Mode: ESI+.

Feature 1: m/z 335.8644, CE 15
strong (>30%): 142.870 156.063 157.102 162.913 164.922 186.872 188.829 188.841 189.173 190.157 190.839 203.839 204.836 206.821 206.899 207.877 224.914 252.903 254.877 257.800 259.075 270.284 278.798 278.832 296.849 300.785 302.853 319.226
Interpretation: Unassigned. Retention 1172 s.

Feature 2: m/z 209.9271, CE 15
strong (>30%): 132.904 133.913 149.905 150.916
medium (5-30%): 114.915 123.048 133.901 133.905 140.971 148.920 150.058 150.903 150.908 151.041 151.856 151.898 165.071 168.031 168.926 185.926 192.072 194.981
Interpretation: Likely inorganic or metal-containing ion. This scan alone may not settle the call. The spectrum may be mixed. Retention 1344 s.

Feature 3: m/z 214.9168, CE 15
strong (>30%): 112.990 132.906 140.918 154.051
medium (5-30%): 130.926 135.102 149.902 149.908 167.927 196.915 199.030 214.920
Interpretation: Neutral losses: C2H2O3 to 140.918. Retention 1379 s.

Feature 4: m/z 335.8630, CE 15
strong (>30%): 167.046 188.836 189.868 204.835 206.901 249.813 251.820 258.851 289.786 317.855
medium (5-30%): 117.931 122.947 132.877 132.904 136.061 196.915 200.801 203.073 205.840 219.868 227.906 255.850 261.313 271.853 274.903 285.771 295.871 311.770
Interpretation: Neutral losses: H2O to 317.855. The spectrum may be mixed. Retention 1258 s.

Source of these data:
Instrument: Waters SYNAPT G2-S
